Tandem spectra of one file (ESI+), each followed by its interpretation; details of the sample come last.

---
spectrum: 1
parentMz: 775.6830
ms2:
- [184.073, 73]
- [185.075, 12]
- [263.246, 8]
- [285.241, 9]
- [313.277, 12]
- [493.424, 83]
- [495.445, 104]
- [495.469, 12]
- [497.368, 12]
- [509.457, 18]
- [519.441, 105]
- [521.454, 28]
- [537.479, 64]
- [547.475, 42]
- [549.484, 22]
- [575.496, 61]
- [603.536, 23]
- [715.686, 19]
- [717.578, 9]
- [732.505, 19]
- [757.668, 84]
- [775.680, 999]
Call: Mass differences fit H2O to 757.668. RT 9.9 min.

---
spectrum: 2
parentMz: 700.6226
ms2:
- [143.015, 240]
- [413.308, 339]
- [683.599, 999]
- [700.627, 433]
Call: Tentatively octadecyl 3-(3-octadecoxy-3-oxopropyl)sulfanylpropanoate, CCCCCCCCCCCCCCCCCCOC(=O)CCSCCC(=O)OCCCCCCCCCCCCCCCCCC or a related isomer (C42H82O4S, [M+NH4]+). Confidence 0.52. RT 10.0 min.
Peak assignments: 700.627: C42H86NO4S+ precursor; 683.599: C42H83O4S+ loss of NH3; 143.015: C6H7O2S+
Chance of each structure for C42H82O4S [M+NH4]+: octadecyl 3-(3-octadecoxy-3-oxopropyl)sulfanylpropanoate, CCCCCCCCCCCCCCCCCCOC(=O)CCSCCC(=O)OCCCCCCCCCCCCCCCCCC (52%); CC(C)CCCCCCCCCCCCCCCOC(=O)CCSCCC(=O)OCCCCCCCCCCCCCCCC(C)C (11%); none of these (37%)

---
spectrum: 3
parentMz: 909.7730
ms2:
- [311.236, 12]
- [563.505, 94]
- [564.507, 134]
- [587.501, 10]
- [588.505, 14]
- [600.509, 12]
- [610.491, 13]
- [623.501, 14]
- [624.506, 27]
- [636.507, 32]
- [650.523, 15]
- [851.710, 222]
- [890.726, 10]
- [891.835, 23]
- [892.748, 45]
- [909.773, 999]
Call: Tentative composition C58H102NO6+. What was isolated is the M+1 isotope of that ion. Confidence 0.65. RT 10.2 min.

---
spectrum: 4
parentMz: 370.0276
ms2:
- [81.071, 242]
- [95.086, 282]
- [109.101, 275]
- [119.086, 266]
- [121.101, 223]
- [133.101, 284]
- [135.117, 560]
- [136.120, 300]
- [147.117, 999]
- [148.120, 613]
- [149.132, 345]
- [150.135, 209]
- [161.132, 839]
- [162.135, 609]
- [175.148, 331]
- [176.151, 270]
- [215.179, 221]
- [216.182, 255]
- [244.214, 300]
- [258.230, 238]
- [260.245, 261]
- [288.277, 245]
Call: Fragments with one fitting formula: 161.132 C12H17+, 149.132 C11H17+, 147.117 C11H15+, 135.117 C10H15+, 133.101 C10H13+, 121.101 C9H13+, 119.086 C9H11+, 109.101 C8H13+, 95.086 C7H11+. RT 10.9 min.

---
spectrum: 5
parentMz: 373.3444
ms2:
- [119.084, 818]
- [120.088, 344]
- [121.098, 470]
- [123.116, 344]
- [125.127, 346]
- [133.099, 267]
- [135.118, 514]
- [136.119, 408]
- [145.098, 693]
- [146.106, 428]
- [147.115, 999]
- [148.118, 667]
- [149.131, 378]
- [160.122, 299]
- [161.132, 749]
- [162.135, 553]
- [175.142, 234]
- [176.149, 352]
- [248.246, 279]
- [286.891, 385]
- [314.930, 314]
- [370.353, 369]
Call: Fragments with one fitting formula: 161.132 C12H17+. RT 11.0 min.

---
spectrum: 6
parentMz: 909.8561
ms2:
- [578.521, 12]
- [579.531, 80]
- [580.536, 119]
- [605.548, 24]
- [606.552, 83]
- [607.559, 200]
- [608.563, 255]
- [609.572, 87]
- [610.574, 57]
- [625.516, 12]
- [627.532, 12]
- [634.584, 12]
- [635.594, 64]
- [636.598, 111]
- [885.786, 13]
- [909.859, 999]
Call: Tentative composition C56H113N2O6+. Another ion of the same compound would help confirm this. Confidence 0.89. RT 11.0 min.
Peak assignments: 909.859: C56H113N2O6+ precursor; 635.594: C41H79O4+; 627.532: C36H71N2O6+; 610.574: C38H76NO4+; 608.563: C38H74NO4+; 605.548: C34H73N2O6+; 579.531: C37H71O4+

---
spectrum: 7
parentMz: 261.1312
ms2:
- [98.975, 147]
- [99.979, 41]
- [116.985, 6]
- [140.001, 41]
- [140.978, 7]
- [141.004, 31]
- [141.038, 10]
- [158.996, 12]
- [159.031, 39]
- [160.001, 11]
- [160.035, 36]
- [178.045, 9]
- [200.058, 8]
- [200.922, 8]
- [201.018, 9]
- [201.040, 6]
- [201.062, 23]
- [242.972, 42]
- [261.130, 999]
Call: Likely calcium adduct ion: CaC10H25N2OS+. Confidence 0.51. RT 12.2 min.

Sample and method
Organism: Homo sapiens
Preparation in this study: Serum lipid extraction.
Material: serum
Method: LC-QTOF positive mode
Clinical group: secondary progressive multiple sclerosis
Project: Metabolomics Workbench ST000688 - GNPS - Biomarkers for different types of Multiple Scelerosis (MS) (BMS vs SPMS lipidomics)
